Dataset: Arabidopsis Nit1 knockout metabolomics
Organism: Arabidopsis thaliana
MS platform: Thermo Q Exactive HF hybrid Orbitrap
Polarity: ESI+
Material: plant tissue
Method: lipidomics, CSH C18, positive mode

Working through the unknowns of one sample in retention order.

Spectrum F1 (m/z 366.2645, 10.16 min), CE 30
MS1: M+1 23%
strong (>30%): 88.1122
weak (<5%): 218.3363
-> Tentative composition C21H36NO4+.

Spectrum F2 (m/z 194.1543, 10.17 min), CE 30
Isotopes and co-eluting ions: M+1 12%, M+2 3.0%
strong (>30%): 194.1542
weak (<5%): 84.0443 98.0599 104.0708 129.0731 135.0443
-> Tentative composition C12H20NO+. This spectrum alone may not be enough to confirm it.

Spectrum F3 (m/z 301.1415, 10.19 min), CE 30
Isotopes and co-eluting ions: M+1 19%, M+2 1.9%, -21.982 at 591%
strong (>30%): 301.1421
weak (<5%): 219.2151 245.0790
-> Tentative composition C16H22NaO4+.

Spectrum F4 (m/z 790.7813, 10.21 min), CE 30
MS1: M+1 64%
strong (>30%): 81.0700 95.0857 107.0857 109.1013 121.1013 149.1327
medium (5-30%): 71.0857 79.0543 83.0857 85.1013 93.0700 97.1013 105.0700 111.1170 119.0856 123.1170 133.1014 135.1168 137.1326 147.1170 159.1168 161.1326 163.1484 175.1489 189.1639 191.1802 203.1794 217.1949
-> Tentative composition C55H100NO+.

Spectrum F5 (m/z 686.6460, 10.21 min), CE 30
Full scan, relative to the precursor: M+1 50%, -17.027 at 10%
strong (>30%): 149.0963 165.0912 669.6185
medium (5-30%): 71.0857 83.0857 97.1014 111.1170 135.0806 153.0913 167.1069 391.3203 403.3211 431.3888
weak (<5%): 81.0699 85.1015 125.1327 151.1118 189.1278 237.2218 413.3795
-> Tentatively CCCCCCCCCCCCCCCC(=O)Oc1c(C)c(C)c2c(c1C)CCC(C)(CCCC(C)CCCC(C)CCCC(C)C)O2 or a related isomer (C45H80O3, [M+NH4]+). Likely class: Prenol lipids.
Structure candidates for C45H80O3 [M+NH4]+, most likely first: 0.68 CCCCCCCCCCCCCCCC(=O)Oc1c(C)c(C)c2c(c1C)CCC(C)(CCCC(C)CCCC(C)CCCC(C)C)O2 | 0.10 CCCCCCCCCCCCCCCCC1(C)CCc2c(C)c(OC(=O)CCCCCCCCCCCCCCC)c(C)c(C)c2O1 | 0.22 other

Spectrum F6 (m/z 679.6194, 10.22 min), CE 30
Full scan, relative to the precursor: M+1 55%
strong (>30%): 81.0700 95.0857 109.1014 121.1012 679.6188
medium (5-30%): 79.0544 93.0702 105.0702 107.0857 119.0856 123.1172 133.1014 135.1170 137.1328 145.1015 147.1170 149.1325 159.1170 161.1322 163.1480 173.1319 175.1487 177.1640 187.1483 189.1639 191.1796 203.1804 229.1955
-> Formula candidates: C50H79+ (score 0.39, explains 92%). Small ions: 149.1325 C11H17+, 109.1014 C8H13+, 107.0857 C8H11+, 95.0857 C7H11+, 81.0700 C6H9+.

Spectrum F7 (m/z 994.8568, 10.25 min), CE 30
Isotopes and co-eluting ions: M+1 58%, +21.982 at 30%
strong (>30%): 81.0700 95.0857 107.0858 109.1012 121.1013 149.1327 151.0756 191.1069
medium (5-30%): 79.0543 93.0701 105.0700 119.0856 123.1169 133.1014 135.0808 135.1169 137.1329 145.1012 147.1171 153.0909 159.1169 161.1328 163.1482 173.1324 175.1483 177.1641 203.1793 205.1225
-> Small ions: 151.0756 C9H11O2+, 109.1012 C8H13+, 107.0858 C8H11+, 95.0857 C7H11+, 81.0700 C6H9+.

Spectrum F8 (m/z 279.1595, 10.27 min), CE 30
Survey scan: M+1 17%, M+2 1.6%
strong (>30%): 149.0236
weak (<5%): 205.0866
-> Tentatively Dibutyl phthalate, CCCCOC(=O)c1ccccc1C(=O)OCCCC or a related isomer (C16H22O4, [M+H]+). Likely class: Benzene and substituted derivatives.
Structure candidates for C16H22O4 [M+H]+, most likely first: 0.47 Dibutyl phthalate, CCCCOC(=O)c1ccccc1C(=O)OCCCC | 0.07 Diisobutyl phthalate, CC(C)COC(=O)c1ccccc1C(=O)OCC(C)C | 0.05 Octyl hydrogen phthalate, CCCCCCCCOC(=O)c1ccccc1C(=O)O | 0.41 other
